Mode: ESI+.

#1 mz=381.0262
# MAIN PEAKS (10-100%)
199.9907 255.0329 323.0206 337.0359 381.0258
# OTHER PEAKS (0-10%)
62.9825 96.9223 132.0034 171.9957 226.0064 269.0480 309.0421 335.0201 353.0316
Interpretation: Best ion formula, uncertain: C14H10ClF4N2O4+. tR 0.3 min.
Peak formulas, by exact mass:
- 226.0064 C10H6ClFNO2+ loss of C4H4F3NO2
- 255.0329 C11H9ClFN2O2+ loss of C3HF3O2
- 309.0421 C12H10ClF4N2O+ loss of C2O3
- 323.0206 C12H8ClF4N2O2+ loss of C2H2O2
- 335.0201 C13H8ClF4N2O2+ loss of CH2O2
- 337.0359 C13H10ClF4N2O2+ loss of CO2
- 353.0316 C13H10ClF4N2O3+ loss of CO
- 381.0258 C14H10ClF4N2O4+ (precursor)
Candidates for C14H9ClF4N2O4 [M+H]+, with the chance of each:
- flufenpyr, Cc1c(C(F)(F)F)cnn(-c2cc(OCC(=O)O)c(Cl)cc2F)c1=O 0.23
- none of these 0.77

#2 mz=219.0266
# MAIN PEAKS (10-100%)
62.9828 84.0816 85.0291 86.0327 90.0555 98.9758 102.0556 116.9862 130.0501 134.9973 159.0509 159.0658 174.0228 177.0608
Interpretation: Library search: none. Formula: undetermined. Fragments with one fitting formula: 130.0501 C5H8NO3+, 102.0556 C4H8NO2+, 90.0555 C3H8NO2+, 85.0291 C4H5O2+. tR 0.3 min.

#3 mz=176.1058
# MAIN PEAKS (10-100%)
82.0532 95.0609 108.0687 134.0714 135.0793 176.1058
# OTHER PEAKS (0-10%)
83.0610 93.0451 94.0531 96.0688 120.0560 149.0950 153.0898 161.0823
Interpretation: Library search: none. Formula: undetermined. Fragments with one fitting formula: 161.0823 C8H9N4+, 134.0714 C7H8N3+, 120.0560 C6H6N3+. tR 0.0 min.

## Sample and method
Sample origin: Homo sapiens
MS platform: Q Exactive
This injection: treatment: anti-inflammatory diet; method: C18 reverse phase, ESI positive, Q Exactive; clinical group: rheumatoid arthritis; material: blood plasma; extract: methanol-water (1:1); time: visit T3
Project: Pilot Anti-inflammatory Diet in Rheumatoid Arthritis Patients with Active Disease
Tags: rheumatoid arthritis, diet
